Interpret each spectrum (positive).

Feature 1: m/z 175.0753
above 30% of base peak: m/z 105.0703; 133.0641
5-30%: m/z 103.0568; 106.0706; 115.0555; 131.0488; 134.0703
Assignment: Ion formula probably C11H11O2+. Possibly formed in the source. Eluted at 339 s.

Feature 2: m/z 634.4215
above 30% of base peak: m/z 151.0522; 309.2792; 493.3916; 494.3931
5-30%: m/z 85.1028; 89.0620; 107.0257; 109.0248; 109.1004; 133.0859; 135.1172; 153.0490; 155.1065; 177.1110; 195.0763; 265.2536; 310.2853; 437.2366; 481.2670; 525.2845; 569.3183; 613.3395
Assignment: Fragments with one fitting formula: 135.1172 C10H15+. No formula scored well. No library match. Eluted at 482 s.

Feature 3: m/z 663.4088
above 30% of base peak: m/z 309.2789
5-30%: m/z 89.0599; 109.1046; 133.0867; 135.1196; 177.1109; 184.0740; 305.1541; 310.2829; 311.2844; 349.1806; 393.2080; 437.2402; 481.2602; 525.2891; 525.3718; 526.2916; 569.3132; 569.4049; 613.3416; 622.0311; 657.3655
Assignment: Fragments with one fitting formula: 89.0599 C4H9O2+. No formula scored well. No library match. Eluted at 480 s.

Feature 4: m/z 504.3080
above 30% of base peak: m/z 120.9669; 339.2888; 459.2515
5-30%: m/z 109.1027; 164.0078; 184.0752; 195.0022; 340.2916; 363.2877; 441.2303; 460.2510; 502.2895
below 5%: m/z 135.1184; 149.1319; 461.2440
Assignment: Ion formula C25H47NO7P+; adduct and structure open. This scan alone may not settle the call. Eluted at 422 s.

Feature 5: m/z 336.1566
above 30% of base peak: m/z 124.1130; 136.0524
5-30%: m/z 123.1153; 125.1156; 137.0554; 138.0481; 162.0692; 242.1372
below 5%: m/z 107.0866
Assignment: Ion formula probably C15H27ClNO5+. Eluted at 366 s.
Peak formulas, by exact mass: 124.1130 C8H14N+; 136.0524 C5H11ClNO+; 162.0692 C7H13ClNO+
Structure candidates for C15H26ClNO5 [M+H]+, most likely first: CC1(C)CC(OC(=O)CCC(=O)O)CC(C)(C)N1OCCCl (in silico): 0.15; other: 0.85

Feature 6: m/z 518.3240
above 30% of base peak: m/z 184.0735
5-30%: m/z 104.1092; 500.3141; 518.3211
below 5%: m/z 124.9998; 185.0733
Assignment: C26H49NO7P+; most likely C26H48NO7P as [M+H]+. No structure assigned. Eluted at 391 s.
Peak formulas, by exact mass: 124.9998 C2H6O4P+; 184.0735 C5H15NO4P+; 500.3141 C26H47NO6P+ (H2O lost); 518.3211 C26H49NO7P+ precursor

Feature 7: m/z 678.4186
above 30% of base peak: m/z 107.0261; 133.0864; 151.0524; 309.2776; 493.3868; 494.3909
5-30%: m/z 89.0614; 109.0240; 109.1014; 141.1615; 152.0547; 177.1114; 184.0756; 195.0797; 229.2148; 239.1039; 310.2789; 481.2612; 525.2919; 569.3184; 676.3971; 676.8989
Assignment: Fragments with one fitting formula: 109.1014 C8H13+. No formula scored well. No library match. Eluted at 479 s.

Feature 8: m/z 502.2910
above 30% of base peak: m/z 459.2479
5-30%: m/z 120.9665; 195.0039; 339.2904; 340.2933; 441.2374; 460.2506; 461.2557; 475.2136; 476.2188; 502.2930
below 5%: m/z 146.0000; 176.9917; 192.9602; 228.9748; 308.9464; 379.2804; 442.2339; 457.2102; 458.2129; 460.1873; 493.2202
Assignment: Ion formula C23H46NNaO7P+; adduct and structure open. Eluted at 428 s.

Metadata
Source given for the study: food fermentation metagenome
Instrument: maXis
Study design: Untargeted LC-MS/MS metabolomics of a plate of fermented food samples (pickles, yogurt, tempeh, miso, bread, chocolate, salami and others) from the Global FoodOmics project. Samples are ethanol extracts with no designed treatment comparison; foods differ by type.
Preparation in this study: Standard ethanol extraction; C18 reversed-phase UHPLC, Bruker maXis Impact, positive polarity data-dependent LC-MS/MS.
Sample: extract: ethanol; method: maXis Impact, C18 RP-UHPLC, positive mode LC-MS/MS
Study: GFOP - Food - Plate4 fermented
Repository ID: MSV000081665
